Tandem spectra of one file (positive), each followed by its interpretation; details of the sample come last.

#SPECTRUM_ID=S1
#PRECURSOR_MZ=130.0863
<130.086, 10000> = C6H12NO2+ (precursor)
<84.045, 6240> = C4H6NO+ (C2H6O lost)
<113.061, 4585> = C6H9O2+ (NH3 lost)
<85.030, 2229> = C4H5O2+ (C2H7N lost)
<111.044, 2039>
END
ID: Likely formula C6H11NO2 ([M+H]+, ion C6H12NO2+). Confidence 0.80. It comes off at 0.9 min.

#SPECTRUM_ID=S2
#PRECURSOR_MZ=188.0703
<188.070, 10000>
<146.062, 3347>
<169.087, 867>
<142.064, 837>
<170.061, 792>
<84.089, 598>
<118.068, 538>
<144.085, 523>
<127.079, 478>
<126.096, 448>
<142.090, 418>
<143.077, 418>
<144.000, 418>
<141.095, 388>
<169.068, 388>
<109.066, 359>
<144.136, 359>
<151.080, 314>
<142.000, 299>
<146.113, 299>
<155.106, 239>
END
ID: Ion formula C11H10NO2+; adduct and structure open. It comes off at 1.2 min.

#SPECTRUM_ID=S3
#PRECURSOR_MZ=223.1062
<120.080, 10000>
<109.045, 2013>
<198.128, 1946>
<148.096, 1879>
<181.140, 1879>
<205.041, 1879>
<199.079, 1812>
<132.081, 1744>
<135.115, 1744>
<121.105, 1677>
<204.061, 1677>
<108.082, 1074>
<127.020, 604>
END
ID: Ion formula probably C11H15N2O3+. This scan alone may not settle the call. It comes off at 0.9 min.

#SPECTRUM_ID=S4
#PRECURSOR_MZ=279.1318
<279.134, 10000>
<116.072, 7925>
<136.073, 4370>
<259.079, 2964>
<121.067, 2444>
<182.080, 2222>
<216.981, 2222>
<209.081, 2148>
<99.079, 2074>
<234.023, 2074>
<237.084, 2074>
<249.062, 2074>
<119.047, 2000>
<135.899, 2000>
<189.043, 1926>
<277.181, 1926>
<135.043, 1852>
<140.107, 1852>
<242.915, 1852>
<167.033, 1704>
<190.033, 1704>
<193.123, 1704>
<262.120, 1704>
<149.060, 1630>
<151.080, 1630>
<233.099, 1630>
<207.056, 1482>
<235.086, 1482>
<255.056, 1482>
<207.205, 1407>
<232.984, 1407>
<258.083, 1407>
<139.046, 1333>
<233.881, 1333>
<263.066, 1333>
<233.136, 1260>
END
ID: Ion formula probably C14H19N2O4+. This scan alone may not settle the call. It comes off at 0.9 min.

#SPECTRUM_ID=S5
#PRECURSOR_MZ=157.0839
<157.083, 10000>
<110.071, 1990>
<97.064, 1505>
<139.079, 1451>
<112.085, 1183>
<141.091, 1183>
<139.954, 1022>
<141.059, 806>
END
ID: Ion formula probably C6H14NaO3+. This scan alone may not settle the call. It comes off at 0.9 min.

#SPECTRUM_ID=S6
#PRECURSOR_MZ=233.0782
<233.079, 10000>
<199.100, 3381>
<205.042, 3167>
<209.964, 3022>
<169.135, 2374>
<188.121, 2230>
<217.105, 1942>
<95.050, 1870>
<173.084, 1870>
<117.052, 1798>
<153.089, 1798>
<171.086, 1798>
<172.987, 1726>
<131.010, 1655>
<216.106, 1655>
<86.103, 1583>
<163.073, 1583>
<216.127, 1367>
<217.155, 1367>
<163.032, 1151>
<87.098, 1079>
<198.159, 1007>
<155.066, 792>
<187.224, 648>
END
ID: Ion formula probably C11H14NaO4+. Another ion of the same compound would help confirm this. It comes off at 1.0 min.

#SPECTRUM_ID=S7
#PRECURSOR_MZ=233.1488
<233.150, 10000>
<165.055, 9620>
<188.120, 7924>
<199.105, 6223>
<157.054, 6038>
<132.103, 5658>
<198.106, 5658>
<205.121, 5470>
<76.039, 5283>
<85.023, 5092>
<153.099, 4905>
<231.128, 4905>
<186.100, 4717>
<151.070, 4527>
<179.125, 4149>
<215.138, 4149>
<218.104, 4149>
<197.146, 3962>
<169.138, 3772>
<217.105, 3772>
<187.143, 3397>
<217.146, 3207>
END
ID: Ion formula probably C10H21N2O4+. This scan alone may not settle the call. It comes off at 0.8 min.

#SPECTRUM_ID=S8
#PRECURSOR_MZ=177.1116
<141.092, 10000> = C8H13O2+ (2 H2O lost)
<159.101, 4678> = C8H15O3+ (H2O lost)
<142.100, 3579>
<158.904, 2935>
<99.079, 2844> = C6H11O+ (C2H6O3 lost)
<111.080, 2844> = C7H11O+ (CH6O3 lost)
<97.066, 2751> = C6H9O+ (C2H8O3 lost)
<123.085, 2477>
<172.937, 2294>
<113.058, 2202>
<148.980, 2111>
<158.961, 2111>
<124.081, 2018>
<113.075, 1835>
<95.087, 1652> = C7H11+ (CH6O4 lost)
END
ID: Likely formula C8H16O4 ([M+H]+, ion C8H17O4+). Confidence 0.78. It comes off at 1.0 min.
Possible structures for C8H16O4 [M+H]+ (probability): 0.07 6-(hydroxymethyl)-2,5-dimethyloxane-3,4-diol, CC1OC(CO)C(C)C(O)C1O | 0.05 2,3,5,6-tetramethyl-1,4-dioxane-2,5-diol, CC1OC(C)(O)C(C)OC1(C)O | 0.04 2-(hydroxymethyl)-5,6-dimethyloxane-3,4-diol, CC1OC(CO)C(O)C(O)C1C | 0.84 other

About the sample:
Source: Homo sapiens
Instrument: maXis
Time: Week 9
Method: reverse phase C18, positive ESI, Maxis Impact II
Material: skin swab, upper back
Clinical group: healthy
Dataset: Lululemon clothes study
